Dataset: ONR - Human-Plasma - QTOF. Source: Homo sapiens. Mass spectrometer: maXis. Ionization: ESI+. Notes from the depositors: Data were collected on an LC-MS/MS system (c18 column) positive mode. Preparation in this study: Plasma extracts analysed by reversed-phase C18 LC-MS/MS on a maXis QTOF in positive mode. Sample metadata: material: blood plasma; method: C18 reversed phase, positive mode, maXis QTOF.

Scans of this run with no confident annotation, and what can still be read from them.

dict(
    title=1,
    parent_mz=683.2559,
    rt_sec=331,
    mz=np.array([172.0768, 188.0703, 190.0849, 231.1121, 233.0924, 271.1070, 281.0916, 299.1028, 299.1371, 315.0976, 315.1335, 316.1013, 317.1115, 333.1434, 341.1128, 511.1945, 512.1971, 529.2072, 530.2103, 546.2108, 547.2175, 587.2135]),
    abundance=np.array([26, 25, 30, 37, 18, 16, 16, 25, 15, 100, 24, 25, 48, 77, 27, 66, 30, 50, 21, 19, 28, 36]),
    annotation=["C11H10NO+", "C11H10NO2+", "C9H10N4O+•", "C13H15N2O2+", "C12H13N2O3+", "C15H15N2O3+", "C16H13N2O3+", "C16H15N2O4+", "C14H21NO6+•", "C16H15N2O5+", "C17H19N2O4+", "", "C13H19NO8+•", "", "C18H17N2O5+", "C23H31N2O11+ (C10H8N2O lost)", "", "", "", "", "", ""]
)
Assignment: Ion formula probably C33H39N4O12+. Estimated probability 0.50.

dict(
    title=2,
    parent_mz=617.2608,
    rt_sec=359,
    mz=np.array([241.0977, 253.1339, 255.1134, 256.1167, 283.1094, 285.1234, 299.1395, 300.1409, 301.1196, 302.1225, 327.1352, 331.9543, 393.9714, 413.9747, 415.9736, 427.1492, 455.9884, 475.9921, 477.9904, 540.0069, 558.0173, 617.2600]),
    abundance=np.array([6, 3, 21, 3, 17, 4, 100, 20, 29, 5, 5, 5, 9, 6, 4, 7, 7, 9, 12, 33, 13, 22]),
    annotation=["C14H13N2O2+", "", "C15H15N2O2+", "", "", "C16H17N2O3+", "C17H19N2O3+", "", "C16H17N2O4+", "", "C18H19N2O4+", "", "", "", "", "C22H23N2O7+ (C11H14N2O lost)", "", "", "", "", "", "C33H37N4O8+ precursor"]
)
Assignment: Ion C33H37N4O8+, likely [M+H]+ of C33H36N4O8; structure open. Class: Tetrapyrroles and derivatives. Estimated probability 0.90.

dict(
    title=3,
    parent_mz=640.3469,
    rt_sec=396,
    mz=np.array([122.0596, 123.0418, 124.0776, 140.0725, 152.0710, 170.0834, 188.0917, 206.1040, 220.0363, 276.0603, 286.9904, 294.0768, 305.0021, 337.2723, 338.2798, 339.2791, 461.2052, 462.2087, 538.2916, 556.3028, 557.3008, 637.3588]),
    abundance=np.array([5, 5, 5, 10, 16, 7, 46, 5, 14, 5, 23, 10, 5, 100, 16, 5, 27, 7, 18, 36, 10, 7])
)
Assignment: Ion C29H55NO12P+, likely [M+H]+ of C29H54NO12P; structure open.

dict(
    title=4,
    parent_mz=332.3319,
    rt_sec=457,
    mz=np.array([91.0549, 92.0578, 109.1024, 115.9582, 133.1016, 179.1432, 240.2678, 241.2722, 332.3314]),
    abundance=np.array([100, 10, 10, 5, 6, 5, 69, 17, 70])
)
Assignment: [M]+ of C23H42N: Benzyl-dimethyl-tetradecylammonium, CCCCCCCCCCCCCC[N+](C)(C)Cc1ccccc1, or an isomer much like it.

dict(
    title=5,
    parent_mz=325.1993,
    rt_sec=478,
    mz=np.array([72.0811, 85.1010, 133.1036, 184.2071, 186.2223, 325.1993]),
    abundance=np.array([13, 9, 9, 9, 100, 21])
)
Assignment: Small ions: 85.1010 C6H13+, 72.0811 C4H10N+.

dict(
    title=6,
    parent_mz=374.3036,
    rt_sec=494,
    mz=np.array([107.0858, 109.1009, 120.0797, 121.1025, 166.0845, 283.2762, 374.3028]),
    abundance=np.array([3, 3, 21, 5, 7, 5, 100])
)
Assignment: Small ions: 109.1009 C8H13+, 107.0858 C8H11+.

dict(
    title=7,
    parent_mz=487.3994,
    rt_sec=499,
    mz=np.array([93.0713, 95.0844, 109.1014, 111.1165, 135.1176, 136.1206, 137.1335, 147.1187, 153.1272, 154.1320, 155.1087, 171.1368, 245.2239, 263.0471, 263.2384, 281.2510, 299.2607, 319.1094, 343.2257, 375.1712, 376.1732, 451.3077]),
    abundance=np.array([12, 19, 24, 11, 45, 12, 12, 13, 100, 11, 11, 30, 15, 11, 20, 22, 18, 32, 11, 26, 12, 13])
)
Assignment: Ion formula probably C28H55O6+.
